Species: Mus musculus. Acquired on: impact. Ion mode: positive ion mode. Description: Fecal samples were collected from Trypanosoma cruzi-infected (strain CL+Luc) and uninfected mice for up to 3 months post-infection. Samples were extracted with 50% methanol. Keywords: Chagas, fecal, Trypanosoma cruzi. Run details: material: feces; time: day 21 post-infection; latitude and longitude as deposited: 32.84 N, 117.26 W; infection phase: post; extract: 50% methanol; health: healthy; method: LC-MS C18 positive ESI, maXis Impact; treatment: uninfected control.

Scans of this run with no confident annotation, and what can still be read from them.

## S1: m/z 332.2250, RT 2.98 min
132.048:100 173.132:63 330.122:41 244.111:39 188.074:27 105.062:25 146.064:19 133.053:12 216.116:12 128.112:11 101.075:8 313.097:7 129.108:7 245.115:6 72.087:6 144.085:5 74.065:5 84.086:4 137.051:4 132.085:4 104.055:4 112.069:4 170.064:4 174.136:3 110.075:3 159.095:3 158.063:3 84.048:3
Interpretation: Tentative composition C20H30NO3+. The call may need more than this one scan. Some main peaks are unassigned, so the spectrum may be mixed.

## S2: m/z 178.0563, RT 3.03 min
132.048:100[C5H10NOS+ (CH2O2 lost)] 178.054:100[C6H12NO3S+ precursor] 104.055:16[C4H10NS+ (C2H2O3 lost)] 110.063:12 136.043:11[C4H10NO2S+ (C2H2O lost)] 133.051:10 160.045:10 146.064:6 105.042:5 91.059:4[C4H11S+ (C2HNO3 lost)] 95.051:4 108.046:4[C6H6NO+ (H6O2S lost)] 150.058:3 130.068:3 111.061:3 128.055:3
Interpretation: Tentative composition C6H12NO3S+. Estimated probability 0.75.

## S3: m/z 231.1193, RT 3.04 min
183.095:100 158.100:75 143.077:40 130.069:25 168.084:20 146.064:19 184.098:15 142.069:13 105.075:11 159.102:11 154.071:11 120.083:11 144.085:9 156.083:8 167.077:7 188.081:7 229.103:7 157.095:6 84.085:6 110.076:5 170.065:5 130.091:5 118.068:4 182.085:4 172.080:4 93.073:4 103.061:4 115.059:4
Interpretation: Candidate ion formulas, none certain: C10H19N2O2S+ 0.31.

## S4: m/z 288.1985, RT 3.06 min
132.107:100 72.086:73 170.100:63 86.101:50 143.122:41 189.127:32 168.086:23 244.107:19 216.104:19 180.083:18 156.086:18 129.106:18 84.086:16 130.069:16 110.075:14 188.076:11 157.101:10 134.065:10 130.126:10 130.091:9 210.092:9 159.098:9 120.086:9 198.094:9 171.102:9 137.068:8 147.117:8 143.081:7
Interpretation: Unknown.

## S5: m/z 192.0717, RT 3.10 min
146.064:100[C6H12NOS+ (CH2O2 lost)] 128.054:50[C6H10NS+ (CH2O2 + H2O lost)] 132.049:19[C5H10NOS+ (C2H4O2 lost)] 147.068:7 118.069:6[C5H12NS+ (C2H2O3 lost)] 129.054:4
Interpretation: C7H14NO3S+; most likely C7H13NO3S as [M+H]+. No structure assigned. This scan alone may not settle the call. Estimated probability 0.81.
Chance of each structure for C7H13NO3S [M+H]+: N-acetyl-dl-methionine, CSCCC(NC(C)=O)C(=O)O: 42%; CC(=O)CNC(CCS)C(=O)O: 4%; none of these: 54%

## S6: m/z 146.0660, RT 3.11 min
128.054:100[C6H10NS+ (H2O lost)] 129.050:34 146.064:29[C6H12NOS+ precursor] 91.059:18[C4H11S+ (C2HNO lost)] 117.062:9 105.050:8 118.069:6[C5H12NS+ (CO lost)] 101.043:4[C5H9S+ (CH3NO lost)] 130.045:4 77.044:4 95.055:3 75.029:3 119.054:3
Interpretation: C6H12NOS+; most likely C6H11NOS as [M+H]+. No structure assigned. Estimated probability 0.88.

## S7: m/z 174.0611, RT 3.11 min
128.054:100[C6H10NS+ (CH2O2 lost)] 146.064:74[C6H12NOS+ (CO lost)] 132.048:42[C5H10NOS+ (C2H2O lost)] 129.052:16 118.069:13[C5H12NS+ (C2O2 lost)] 91.060:9[C4H11S+ (C3HNO2 lost)] 104.054:8[C4H10NS+ (C3H2O2 lost)] 105.050:6 147.067:6 117.063:5 133.052:3
Interpretation: Tentative composition C7H12NO2S+. Estimated probability 0.51.
Chance of each structure for C7H13NO3S [M+H-H2O]+: N-acetyl-dl-methionine, CSCCC(NC(C)=O)C(=O)O: 21%; none of these: 79%

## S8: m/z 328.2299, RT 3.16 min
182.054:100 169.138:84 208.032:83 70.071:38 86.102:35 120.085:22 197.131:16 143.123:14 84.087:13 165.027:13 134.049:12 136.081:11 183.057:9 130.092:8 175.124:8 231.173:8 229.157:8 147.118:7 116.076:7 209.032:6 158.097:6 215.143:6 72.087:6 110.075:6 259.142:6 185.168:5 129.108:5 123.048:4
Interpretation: Tentative composition C21H30NO2+. The call may need more than this one scan. Some main peaks are unassigned, so the spectrum may be mixed.

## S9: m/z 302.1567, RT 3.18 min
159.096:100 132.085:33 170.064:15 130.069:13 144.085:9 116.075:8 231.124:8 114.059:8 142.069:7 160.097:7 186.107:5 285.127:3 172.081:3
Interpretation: Candidate ion formulas, none certain: C13H24N3O3S+ 0.19.

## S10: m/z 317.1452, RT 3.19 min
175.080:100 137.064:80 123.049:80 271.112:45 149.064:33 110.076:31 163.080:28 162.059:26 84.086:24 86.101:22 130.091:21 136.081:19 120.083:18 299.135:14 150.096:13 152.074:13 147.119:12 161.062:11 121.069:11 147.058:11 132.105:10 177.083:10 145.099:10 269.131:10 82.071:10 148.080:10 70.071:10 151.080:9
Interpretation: Neutral losses: H2O to 299.135. Fragments with one fitting formula: 147.119 C11H15+.

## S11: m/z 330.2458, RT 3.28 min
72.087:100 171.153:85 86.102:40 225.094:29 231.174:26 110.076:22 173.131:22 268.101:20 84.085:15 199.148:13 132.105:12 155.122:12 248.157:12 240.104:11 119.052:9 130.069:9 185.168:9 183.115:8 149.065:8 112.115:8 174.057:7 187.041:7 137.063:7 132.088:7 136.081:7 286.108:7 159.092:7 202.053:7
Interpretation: No annotation.

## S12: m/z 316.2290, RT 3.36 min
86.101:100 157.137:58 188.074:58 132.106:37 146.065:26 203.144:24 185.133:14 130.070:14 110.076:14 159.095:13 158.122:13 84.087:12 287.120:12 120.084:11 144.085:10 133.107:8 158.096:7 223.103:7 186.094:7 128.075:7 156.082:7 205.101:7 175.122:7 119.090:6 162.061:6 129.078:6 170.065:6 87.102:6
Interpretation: Fragments with one fitting formula: 156.082 C11H10N+.

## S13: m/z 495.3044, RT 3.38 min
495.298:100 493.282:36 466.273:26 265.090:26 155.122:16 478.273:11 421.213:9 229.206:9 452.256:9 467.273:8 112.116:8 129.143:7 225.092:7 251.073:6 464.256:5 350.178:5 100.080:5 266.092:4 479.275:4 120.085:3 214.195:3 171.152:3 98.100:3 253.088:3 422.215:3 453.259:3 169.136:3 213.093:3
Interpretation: Fragments with one fitting formula: 169.136 C9H17N2O+.

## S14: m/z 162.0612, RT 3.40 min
162.059:100[C6H12NO2S+ precursor] 116.054:42[C5H10NS+ (CH2O2 lost)] 144.048:25[C6H10NOS+ (H2O lost)] 89.043:16[C4H9S+ (C2H3NO2 lost)] 120.048:7[C4H10NOS+ (C2H2O lost)] 134.064:4[C5H12NOS+ (CO lost)] 117.058:2 145.052:2 92.054:2[C3H10NS+ (C3H2O2 lost)] 94.070:2 90.045:2
Interpretation: C6H12NO2S+; most likely C6H11NO2S as [M+H]+. No structure assigned. Estimated probability 0.85.

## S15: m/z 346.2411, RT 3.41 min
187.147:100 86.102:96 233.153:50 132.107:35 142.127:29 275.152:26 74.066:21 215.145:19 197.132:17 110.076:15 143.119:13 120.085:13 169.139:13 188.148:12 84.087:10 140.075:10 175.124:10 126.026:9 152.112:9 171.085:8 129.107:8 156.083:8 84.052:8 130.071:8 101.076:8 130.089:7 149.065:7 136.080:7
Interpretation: Tentative composition C21H32NO3+. This scan alone may not settle the call. Some main peaks are unassigned, so the spectrum may be mixed.

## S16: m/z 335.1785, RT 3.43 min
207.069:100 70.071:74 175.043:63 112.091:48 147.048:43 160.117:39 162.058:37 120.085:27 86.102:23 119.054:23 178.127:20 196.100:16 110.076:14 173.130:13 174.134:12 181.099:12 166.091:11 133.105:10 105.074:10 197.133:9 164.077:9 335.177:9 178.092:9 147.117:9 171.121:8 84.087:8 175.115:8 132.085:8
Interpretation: Not annotated.

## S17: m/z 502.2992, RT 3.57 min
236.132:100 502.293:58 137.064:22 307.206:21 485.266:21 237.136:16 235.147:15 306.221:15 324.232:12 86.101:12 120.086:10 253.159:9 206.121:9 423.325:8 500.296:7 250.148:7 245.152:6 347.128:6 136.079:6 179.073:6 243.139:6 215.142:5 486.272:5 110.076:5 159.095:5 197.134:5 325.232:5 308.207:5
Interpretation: Candidate ion formulas, none certain: C29H44NO4S+ 0.26.

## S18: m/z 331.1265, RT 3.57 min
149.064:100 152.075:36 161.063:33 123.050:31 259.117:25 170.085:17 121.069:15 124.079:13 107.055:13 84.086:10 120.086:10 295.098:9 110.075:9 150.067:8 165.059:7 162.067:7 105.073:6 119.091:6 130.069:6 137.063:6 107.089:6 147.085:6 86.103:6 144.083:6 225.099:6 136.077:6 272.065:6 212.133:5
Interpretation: Fragments with one fitting formula: 136.077 C8H10NO+.

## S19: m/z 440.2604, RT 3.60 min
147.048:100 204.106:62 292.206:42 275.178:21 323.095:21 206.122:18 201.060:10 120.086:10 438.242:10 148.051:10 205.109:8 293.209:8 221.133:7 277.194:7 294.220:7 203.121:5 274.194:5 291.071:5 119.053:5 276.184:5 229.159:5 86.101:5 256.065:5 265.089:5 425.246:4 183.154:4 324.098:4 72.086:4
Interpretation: C25H34N3O4+; most likely C25H33N3O4 as [M+H]+. No structure assigned. Some main peaks are unassigned, so the spectrum may be mixed.
